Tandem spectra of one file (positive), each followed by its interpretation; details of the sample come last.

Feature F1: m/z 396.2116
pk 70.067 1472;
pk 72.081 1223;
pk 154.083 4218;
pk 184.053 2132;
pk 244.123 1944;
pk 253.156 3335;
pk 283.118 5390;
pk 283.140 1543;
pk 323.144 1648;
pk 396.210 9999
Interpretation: Low-mass fragments fit 72.081 C4H10N+. No confident formula. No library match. It comes off at 681 s.

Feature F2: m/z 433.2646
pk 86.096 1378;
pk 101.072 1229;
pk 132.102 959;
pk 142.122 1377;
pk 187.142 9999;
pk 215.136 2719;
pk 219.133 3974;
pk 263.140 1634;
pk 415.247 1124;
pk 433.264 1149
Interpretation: Low-mass fragments fit 101.072 C4H9N2O+, 86.096 C5H12N+. No confident formula. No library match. It comes off at 682 s.

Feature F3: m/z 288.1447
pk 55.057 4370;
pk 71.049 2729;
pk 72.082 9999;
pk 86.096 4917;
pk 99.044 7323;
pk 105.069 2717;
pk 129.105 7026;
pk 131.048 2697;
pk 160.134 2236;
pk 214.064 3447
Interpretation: Low-mass fragments fit 160.134 C8H18NO2+, 86.096 C5H12N+, 72.082 C4H10N+. No confident formula. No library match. It comes off at 680 s.

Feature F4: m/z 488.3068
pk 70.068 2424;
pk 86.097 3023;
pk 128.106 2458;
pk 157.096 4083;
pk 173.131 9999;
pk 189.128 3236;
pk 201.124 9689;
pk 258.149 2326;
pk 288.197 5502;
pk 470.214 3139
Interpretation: Low-mass fragments fit 86.097 C5H12N+. No confident formula. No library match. It comes off at 679 s.

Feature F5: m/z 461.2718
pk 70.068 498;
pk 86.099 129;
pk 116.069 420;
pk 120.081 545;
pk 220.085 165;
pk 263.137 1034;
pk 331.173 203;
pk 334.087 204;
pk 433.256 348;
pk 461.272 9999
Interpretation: Ion C22H38N4NaO5+, likely [M+Na]+ of C22H38N4O5; structure open. Likely class: Carboxylic acids and derivatives. This ion alone may not settle the call. (p = 0.89). It comes off at 690 s.
Fragment ions: 461.272 precursor; 433.256 C21H36N3NaO5+•; 331.173 C15H24N4NaO3+; 120.081 C8H10N+

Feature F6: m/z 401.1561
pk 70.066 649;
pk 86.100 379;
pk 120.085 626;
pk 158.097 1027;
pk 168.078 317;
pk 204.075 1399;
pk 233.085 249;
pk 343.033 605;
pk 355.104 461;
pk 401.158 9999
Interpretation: Low-mass fragments fit 158.097 C11H12N+, 70.066 C4H8N+. No confident formula. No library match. It comes off at 688 s.

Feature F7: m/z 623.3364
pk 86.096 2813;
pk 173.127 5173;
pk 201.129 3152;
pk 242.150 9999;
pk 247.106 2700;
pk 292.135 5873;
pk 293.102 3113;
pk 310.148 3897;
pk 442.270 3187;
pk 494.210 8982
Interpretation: Low-mass fragments fit 86.096 C5H12N+. No confident formula. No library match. It comes off at 686 s.

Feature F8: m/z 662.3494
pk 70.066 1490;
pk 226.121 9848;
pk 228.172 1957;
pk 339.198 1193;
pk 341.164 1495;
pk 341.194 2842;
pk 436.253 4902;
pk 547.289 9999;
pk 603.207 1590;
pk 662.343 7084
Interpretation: Low-mass fragments fit 70.066 C4H8N+. No confident formula. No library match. It comes off at 686 s.

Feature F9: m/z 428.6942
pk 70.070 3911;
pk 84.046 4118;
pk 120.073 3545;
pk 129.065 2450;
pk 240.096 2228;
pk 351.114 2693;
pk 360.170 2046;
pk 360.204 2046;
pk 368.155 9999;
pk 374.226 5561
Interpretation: Low-mass fragments fit 129.065 C5H9N2O2+. No confident formula. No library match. It comes off at 685 s.

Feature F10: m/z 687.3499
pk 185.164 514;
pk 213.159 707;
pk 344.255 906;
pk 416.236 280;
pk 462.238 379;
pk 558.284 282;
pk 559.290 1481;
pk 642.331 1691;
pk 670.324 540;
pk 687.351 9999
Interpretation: Ion C31H49N7NaO9+, likely [M+Na]+ of C31H49N7O9; structure open. The selected precursor is its M+1 isotope peak. (p = 0.85). It comes off at 684 s.

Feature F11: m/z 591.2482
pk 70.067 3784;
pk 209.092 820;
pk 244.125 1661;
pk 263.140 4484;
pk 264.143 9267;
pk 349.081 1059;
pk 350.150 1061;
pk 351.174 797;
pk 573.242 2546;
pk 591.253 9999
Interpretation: Neutral losses: H2O to 573.242. No confident formula. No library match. It comes off at 685 s.

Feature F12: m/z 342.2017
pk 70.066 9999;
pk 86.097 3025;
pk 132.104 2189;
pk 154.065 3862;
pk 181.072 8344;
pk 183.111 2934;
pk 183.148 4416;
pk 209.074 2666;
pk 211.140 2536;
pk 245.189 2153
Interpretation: Best ion formula, uncertain: C16H28N3O5+. This spectrum alone may not be enough to confirm it. It comes off at 690 s.

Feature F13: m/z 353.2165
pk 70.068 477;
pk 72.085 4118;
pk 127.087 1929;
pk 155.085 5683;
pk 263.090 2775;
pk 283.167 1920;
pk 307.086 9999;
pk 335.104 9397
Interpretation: Low-mass fragments fit 127.087 C6H11N2O+. No confident formula. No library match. It comes off at 679 s.

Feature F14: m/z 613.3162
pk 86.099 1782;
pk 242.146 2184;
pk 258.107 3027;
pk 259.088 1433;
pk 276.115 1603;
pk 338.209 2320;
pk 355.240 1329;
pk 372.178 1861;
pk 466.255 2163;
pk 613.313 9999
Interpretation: No confident formula. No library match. It comes off at 681 s.

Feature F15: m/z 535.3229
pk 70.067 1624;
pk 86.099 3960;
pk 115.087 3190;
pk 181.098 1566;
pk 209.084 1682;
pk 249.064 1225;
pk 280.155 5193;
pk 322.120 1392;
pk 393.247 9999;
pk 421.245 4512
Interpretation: Best ion formula, uncertain: C26H43N6O6+. This ion alone may not settle the call. (p = 0.55). It comes off at 683 s.
Fragment ions: 421.245 C21H33N4O5+; 393.247 C15H33N6O6+; 209.084 C14H11NO+•; 181.098 C9H13N2O2+; 115.087 C5H11N2O+

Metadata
Source given for the study: vinegar
Mass spectrometer: Agilent 5977B,  TripleTOF5600
Run details: material: commercial vinegar
Study: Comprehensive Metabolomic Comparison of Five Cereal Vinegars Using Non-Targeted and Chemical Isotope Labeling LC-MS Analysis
